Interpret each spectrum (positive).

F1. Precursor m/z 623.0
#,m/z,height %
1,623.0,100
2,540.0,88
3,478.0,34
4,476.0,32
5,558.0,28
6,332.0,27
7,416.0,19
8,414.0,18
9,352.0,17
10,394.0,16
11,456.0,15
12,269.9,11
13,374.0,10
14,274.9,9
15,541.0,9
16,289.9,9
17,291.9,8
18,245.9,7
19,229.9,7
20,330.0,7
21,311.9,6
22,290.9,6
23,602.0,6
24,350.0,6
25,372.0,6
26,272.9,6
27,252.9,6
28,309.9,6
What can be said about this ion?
Reads as inorganic or metal-containing ion. (p = 0.80). RT 3.1 min.

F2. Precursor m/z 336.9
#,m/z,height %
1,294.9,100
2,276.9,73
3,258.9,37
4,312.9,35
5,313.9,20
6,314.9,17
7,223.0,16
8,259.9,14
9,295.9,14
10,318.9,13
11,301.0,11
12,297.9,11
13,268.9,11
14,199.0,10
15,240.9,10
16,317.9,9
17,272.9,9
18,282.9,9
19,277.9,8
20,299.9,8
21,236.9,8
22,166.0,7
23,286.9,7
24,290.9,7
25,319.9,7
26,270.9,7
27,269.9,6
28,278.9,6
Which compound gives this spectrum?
Reads as inorganic or metal-containing ion. (p = 0.65). RT 12.9 min.

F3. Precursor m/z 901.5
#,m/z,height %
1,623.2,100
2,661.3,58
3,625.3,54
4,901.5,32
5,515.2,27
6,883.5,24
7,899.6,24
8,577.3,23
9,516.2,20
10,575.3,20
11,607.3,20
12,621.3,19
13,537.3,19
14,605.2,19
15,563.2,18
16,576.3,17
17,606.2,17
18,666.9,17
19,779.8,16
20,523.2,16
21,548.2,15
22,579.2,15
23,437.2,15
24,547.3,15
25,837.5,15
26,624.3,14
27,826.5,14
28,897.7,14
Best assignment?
Best ion formula, uncertain: C55H73N4O7+. RT 11.5 min.

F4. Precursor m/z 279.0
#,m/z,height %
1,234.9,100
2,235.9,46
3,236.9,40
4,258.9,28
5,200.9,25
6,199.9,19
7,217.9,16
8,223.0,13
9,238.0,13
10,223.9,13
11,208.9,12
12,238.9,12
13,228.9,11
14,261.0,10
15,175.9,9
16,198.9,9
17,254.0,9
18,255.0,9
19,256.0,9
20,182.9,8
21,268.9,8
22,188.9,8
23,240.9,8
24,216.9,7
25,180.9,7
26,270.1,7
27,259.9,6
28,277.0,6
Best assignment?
Reads as inorganic or metal-containing ion. (p = 0.65). RT 1.5 min.

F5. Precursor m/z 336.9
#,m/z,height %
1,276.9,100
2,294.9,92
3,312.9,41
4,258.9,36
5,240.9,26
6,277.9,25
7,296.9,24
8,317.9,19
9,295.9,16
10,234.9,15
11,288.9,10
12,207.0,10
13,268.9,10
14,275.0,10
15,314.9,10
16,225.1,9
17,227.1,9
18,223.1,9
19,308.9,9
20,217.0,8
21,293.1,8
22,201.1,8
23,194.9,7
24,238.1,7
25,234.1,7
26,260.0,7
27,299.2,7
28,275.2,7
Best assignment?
Reads as inorganic or metal-containing ion. (p = 0.65). RT 2.4 min.

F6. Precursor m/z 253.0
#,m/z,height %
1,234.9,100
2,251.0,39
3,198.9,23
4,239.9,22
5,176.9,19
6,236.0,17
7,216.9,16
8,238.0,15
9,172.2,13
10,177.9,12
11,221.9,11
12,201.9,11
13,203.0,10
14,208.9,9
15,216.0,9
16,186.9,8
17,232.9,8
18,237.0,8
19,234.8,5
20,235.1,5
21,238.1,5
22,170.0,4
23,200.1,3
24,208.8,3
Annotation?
Reads as inorganic or metal-containing ion. (p = 0.65). RT 2.3 min.

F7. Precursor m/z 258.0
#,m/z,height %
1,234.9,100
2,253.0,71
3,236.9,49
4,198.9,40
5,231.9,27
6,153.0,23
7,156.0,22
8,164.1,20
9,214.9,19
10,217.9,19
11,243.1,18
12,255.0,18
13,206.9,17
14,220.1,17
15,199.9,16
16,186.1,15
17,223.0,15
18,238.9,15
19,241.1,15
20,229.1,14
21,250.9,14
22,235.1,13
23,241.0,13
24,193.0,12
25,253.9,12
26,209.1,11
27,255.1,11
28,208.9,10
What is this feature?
Reads as inorganic or metal-containing ion. (p = 0.65). RT 3.2 min.

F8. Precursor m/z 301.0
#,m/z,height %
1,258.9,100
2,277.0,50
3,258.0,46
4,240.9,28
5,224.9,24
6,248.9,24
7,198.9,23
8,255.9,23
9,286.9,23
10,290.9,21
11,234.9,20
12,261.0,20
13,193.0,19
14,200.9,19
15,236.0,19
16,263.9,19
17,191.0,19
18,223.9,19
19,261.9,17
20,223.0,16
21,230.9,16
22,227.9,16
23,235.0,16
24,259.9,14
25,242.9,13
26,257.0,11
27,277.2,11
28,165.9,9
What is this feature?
Reads as inorganic or metal-containing ion. (p = 0.65). RT 1.4 min.

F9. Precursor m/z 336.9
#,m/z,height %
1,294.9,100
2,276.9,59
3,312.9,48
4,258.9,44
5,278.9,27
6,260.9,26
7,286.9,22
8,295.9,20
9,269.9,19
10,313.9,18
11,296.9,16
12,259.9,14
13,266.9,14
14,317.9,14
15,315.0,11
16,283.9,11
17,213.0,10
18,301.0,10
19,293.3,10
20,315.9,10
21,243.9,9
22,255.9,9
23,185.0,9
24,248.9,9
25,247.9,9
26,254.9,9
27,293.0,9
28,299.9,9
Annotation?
Reads as inorganic or metal-containing ion. (p = 0.65). RT 1.5 min.

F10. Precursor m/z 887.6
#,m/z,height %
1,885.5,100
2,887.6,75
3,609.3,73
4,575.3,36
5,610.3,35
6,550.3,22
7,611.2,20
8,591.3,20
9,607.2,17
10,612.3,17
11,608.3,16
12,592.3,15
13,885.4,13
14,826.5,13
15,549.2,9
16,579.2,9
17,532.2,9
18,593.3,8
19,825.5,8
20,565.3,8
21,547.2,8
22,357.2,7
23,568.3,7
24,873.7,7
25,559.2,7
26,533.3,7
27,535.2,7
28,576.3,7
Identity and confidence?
Best ion formula, uncertain: C55H75N4O6+. RT 11.9 min.

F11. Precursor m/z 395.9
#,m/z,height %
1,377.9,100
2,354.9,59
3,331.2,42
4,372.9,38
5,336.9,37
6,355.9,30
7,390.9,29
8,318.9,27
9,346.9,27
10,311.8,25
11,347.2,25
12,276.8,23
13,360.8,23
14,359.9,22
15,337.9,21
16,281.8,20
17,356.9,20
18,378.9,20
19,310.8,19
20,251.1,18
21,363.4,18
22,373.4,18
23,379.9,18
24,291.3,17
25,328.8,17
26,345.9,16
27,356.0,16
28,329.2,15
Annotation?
Reads as inorganic or metal-containing ion. (p = 0.65). RT 12.6 min.

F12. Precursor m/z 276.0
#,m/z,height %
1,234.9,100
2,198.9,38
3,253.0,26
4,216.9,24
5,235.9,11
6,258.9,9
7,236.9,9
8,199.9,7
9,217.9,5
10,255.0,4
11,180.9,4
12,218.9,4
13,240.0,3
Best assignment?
Reads as inorganic or metal-containing ion. (p = 0.80). RT 12.7 min.

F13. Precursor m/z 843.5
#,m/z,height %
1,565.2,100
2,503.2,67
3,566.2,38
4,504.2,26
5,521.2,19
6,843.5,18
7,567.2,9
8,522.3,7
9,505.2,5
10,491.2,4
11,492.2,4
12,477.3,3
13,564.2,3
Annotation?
Likely formula C53H70N4O5 ([M+H]+, ion C53H71N4O5+). RT 9.9 min.

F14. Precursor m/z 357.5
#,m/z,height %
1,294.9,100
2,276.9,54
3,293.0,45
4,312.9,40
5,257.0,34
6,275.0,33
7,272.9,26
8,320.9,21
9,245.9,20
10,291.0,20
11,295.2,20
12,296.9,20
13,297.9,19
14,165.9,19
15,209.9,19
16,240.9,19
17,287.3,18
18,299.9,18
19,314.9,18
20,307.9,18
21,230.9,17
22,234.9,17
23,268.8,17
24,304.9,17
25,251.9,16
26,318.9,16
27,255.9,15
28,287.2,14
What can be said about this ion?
Reads as inorganic or metal-containing ion. (p = 0.65). RT 12.9 min.

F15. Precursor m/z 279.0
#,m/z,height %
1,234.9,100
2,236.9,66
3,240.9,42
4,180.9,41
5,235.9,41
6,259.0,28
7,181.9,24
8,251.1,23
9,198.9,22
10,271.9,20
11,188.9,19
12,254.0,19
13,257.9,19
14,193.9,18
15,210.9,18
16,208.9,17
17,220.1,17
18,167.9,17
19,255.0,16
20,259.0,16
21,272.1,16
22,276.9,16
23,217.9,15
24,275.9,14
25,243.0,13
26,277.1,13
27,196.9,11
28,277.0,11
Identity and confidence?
Reads as inorganic or metal-containing ion. (p = 0.65). RT 2.4 min.

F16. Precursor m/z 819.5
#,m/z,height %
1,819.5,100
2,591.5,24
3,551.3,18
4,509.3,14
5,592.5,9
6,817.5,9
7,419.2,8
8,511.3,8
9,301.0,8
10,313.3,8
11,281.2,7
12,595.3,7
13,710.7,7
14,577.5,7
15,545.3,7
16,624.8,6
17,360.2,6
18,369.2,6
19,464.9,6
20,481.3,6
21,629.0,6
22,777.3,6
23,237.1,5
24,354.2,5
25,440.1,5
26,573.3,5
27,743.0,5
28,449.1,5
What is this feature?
Best ion formula, uncertain: C36H78NaO14P2+. Another ion of the same compound would help confirm this. RT 6.1 min.

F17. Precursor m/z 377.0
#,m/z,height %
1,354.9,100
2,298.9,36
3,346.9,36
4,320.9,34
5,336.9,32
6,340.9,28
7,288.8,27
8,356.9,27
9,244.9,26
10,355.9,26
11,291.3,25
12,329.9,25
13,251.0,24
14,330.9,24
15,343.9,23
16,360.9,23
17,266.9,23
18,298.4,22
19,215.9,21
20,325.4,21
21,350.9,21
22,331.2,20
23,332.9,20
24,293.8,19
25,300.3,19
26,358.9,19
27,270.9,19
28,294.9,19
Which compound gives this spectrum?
Reads as inorganic or metal-containing ion. (p = 0.65). RT 12.6 min.

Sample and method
Organism or sample type: Cyanobacteria
Mass spectrometer: microTOF LC
Preparation in this study: Crude extracts and 75% and 100% MeOH fractions after C8 chromatography; analysed by LC-MS on a microTOF LC instrument.
Sample metadata: method: microTOF LC; material: culture extract; setting: freshwater
Project: Freshwater Cyanobacteria Crudes and Fractions University of Hawaii at Manoa
Keywords: Freshwater Cyanobacteria
MassIVE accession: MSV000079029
